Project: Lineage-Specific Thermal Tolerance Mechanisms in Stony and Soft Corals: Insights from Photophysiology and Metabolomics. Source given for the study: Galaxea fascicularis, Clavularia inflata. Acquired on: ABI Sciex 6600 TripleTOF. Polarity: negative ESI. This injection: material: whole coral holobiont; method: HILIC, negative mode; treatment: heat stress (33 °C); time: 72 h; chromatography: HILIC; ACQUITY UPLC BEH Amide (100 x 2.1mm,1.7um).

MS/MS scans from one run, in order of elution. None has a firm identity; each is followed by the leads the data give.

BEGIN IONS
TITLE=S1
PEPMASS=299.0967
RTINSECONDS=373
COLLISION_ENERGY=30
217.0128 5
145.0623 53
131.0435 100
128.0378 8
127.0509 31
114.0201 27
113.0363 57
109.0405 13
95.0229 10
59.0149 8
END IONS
Fragments with one fitting formula: 127.0509 C5H7N2O2-, 114.0201 C4H4NO3-, 109.0405 C5H5N2O-, 59.0149 C2H3O2-. No confident formula. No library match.

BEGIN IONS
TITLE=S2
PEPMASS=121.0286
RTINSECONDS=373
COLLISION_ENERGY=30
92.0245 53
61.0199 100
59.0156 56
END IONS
Tentative composition C7H5O2-. Some main peaks are unassigned, so the spectrum may be mixed.

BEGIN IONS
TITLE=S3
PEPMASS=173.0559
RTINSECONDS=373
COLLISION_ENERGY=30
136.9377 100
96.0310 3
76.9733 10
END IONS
Tentative composition C6H9N2O4-. This ion alone may not settle the call. Some main peaks are unassigned, so the spectrum may be mixed. The spectrum may be mixed.

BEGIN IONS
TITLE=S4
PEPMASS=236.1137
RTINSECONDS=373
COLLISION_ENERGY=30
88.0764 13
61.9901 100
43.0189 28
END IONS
Tentative composition C9H18NO6-. A better scan would help confirm this. Some main peaks are unassigned, so the spectrum may be mixed.

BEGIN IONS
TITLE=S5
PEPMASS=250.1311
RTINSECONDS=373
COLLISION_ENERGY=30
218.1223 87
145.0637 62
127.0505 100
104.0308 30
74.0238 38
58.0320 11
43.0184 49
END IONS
Fragments with one fitting formula: 74.0238 C2H4NO2-, 43.0184 C2H3O-. No confident formula. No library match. The spectrum may be mixed.

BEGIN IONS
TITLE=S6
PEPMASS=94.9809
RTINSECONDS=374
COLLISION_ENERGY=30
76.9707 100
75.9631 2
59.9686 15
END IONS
Ion formula CH3O3S-; adduct and structure open. A better scan would help confirm this. Estimated probability 0.98.
Peak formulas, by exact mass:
  76.9707 CHO2S- (H2O lost)
Ranked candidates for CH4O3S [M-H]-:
  Methanesulfonic acid, CS(=O)(=O)O (0.11)
  hydroxymethanesulfinic acid, O=S(O)CO (0.03)
  sulfanylmethanetriol, OC(O)(O)S (0.03)
  none of these (0.83)

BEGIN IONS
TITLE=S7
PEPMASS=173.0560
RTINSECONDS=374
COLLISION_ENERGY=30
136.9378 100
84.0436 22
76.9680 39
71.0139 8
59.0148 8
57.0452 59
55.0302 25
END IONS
Tentative composition C6H9N2O4-. This ion alone may not settle the call. Some main peaks are unassigned, so the spectrum may be mixed.

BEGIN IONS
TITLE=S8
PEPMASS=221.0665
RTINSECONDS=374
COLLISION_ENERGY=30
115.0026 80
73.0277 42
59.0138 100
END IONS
Tentative composition C8H13O7-. Estimated probability 0.61.
Peak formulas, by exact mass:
  59.0138 C2H3O2-
  115.0026 C4H3O4-
Ranked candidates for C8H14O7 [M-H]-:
  CC(=O)OCC1OC(O)C(O)C(O)C1O (0.15)
  CC(=O)OCC1OC(O)(CO)C(O)C1O (0.05)
  CC(=O)OCC1(O)OC(CO)C(O)C1O (0.04)
  6-O-Acetylglucose, CC(=O)OCC(O)C(O)C(O)C(O)C=O (0.03)
  none of these (0.73)

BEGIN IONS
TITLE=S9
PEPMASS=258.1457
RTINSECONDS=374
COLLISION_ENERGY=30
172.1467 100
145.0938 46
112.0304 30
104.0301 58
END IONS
Tentative composition C11H20N3O4-.

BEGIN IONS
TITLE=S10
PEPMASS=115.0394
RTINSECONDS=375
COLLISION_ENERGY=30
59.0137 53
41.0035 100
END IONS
Ion formula C5H7O3-; adduct and structure open. Estimated probability 0.92. The spectrum may be mixed.
Peak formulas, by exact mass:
  41.0035 C2HO- (C3H6O2 lost)
  59.0137 C2H3O2- (C3H4O lost)

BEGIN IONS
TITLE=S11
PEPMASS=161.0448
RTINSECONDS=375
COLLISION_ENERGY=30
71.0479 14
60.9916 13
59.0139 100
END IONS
Ion formula C6H9O5-; adduct and structure open. Estimated probability 0.98.
Peak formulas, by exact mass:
  59.0139 C2H3O2-

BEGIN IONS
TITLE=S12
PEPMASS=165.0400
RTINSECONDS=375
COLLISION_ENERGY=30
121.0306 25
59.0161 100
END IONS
Ion formula C5H9O6-; adduct and structure open. This ion alone may not settle the call. Some main peaks are unassigned, so the spectrum may be mixed.

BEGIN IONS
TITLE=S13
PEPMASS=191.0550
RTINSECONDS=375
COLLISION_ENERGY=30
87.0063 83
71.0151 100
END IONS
Ion formula C7H11O6-; adduct and structure open. A better scan would help confirm this.

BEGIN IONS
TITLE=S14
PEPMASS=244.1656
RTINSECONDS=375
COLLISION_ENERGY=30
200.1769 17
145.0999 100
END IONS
Ion formula C11H22N3O3-; adduct and structure open. A better scan would help confirm this. Some main peaks are unassigned, so the spectrum may be mixed.

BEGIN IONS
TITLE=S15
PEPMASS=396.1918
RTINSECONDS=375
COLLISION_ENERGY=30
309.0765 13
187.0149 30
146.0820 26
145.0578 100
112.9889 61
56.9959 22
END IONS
Tentative composition C22H26N3O4-.

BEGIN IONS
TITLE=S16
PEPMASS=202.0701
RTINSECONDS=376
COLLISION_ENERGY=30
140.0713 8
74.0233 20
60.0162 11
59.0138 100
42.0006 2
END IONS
Likely formula C8H13NO5 ([M-H]-, ion C8H12NO5-). A better scan would help confirm this. Estimated probability 0.71.
Peak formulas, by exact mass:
  59.0138 C2H3O2-
  140.0713 C7H10NO2- (CH2O3 lost)

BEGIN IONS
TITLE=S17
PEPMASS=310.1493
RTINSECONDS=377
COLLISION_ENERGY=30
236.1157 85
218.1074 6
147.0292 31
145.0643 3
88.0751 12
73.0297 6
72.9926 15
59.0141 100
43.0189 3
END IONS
Fragments with one fitting formula: 73.0297 C3H5O2-, 72.9926 C2HO3-, 59.0141 C2H3O2-. No confident formula. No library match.

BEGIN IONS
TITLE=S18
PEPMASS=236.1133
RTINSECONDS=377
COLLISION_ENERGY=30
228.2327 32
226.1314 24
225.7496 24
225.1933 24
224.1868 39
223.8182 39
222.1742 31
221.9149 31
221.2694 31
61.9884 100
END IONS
Tentative composition C9H18NO6-. Some main peaks are unassigned, so the spectrum may be mixed.

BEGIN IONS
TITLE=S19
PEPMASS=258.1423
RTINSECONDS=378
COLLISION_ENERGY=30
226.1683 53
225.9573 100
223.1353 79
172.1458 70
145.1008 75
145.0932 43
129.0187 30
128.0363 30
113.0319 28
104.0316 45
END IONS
No confident formula. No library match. The spectrum may be mixed.

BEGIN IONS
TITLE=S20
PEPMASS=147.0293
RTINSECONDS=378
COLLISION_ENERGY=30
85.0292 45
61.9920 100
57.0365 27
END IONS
Ion formula C5H7O5-; adduct and structure open. Some main peaks are unassigned, so the spectrum may be mixed.

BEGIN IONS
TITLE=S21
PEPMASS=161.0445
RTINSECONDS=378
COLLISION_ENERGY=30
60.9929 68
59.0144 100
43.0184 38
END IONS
Likely formula C6H10O5 ([M-H]-, ion C6H9O5-). Estimated probability 0.85.
Peak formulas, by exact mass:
  43.0184 C2H3O-
  59.0144 C2H3O2-
  60.9929 CHO3-
Ranked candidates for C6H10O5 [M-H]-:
  CC(=O)OCC(CO)C(=O)O (in silico) (0.10)
  CC(=O)OC(C(=O)O)C(C)O (in silico) (0.03)
  none of these (0.87)

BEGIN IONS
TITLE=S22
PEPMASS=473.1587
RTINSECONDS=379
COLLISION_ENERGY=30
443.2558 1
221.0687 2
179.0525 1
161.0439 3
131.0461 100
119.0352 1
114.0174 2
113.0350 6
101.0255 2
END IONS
Fragments with one fitting formula: 113.0350 C4H5N2O2-. Candidate ion formulas, none certain: C20H29N2O9S- (score 0.19, explains 88%). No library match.

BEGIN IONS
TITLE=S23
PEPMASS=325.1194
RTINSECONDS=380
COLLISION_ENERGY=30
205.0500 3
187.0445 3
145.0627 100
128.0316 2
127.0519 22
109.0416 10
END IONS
Candidate ion formulas, none certain: C18H17N2O4- (score 0.44, explains 87%). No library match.

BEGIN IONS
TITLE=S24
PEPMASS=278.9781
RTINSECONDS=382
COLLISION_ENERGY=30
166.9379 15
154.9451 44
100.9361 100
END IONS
Reads as inorganic or metal-containing ion. A better scan would help confirm this. Estimated probability 0.78.

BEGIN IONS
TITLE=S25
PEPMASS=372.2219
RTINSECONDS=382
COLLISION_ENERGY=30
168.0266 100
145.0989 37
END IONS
Ion formula C16H30N5O5-; adduct and structure open. A better scan would help confirm this. Some main peaks are unassigned, so the spectrum may be mixed. The spectrum may be mixed.

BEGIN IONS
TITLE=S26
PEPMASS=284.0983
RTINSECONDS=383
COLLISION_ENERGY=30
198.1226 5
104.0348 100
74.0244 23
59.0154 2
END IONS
Likely formula C9H19NO9 ([M-H]-, ion C9H18NO9-). A better scan would help confirm this. Estimated probability 0.78.
Peak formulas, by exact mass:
  74.0244 C2H4NO2-
  104.0348 C3H6NO3-
Ranked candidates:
  NC(CO)C(=O)OC(O)C(O)C(O)C(O)C(O)CO as [M-H]- (in silico) (0.11)
  NC(CO)C(=O)OCC(O)C(O)C(O)CO as [M+HCOO]- (0.05)
  none of these (0.84)

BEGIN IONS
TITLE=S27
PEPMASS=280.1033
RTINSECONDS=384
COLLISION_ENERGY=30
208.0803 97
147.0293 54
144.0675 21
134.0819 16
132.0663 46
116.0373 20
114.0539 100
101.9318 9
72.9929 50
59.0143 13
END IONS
Ion formula C10H18NO8-; adduct and structure open.

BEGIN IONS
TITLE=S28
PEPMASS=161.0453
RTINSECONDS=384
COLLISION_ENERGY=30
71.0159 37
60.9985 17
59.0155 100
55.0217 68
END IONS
Ion formula C6H9O5-; adduct and structure open. A better scan would help confirm this. Some main peaks are unassigned, so the spectrum may be mixed.

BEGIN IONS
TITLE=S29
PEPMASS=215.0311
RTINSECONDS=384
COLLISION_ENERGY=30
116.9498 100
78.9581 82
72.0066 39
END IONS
Tentative composition C5H12O7P-. Some main peaks are unassigned, so the spectrum may be mixed.

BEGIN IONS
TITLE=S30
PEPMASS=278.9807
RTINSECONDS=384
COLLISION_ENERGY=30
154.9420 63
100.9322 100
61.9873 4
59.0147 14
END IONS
Reads as inorganic or metal-containing ion. A better scan would help confirm this. Estimated probability 0.78.

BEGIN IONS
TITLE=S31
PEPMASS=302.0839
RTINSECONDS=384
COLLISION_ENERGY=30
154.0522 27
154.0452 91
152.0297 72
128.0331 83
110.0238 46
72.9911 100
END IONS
Likely formula C10H19NO8 ([M+Na-2H]-, ion C10H17NNaO8-). This ion alone may not settle the call. Estimated probability 0.77.
Peak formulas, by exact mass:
  72.9911 H2NaO3-
  110.0238 C5H4NO2-
  128.0331 C3H7NNaO3-

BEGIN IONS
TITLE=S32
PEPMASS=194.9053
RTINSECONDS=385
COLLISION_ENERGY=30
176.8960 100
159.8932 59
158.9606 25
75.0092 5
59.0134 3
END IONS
Reads as inorganic or metal-containing ion. A better scan would help confirm this. Estimated probability 0.78. The spectrum may be mixed.

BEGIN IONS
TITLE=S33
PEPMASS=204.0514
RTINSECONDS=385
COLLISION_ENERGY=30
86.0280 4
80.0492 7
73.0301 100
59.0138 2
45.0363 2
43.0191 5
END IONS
Tentative composition C7H10NO6-. Likely class: Carboxylic acids and derivatives. Estimated probability 0.83.
Peak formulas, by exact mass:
  43.0191 C2H3O-
  73.0301 C3H5O2-

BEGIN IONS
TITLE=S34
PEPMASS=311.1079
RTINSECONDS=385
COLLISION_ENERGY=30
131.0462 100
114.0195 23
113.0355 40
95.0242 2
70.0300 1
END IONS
Mass differences fit C6H12O6 to 131.0462. Fragments with one fitting formula: 114.0195 C4H4NO3-. Candidate ion formulas, none certain: C14H19N2O4S- (score 0.09, explains 100%). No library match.
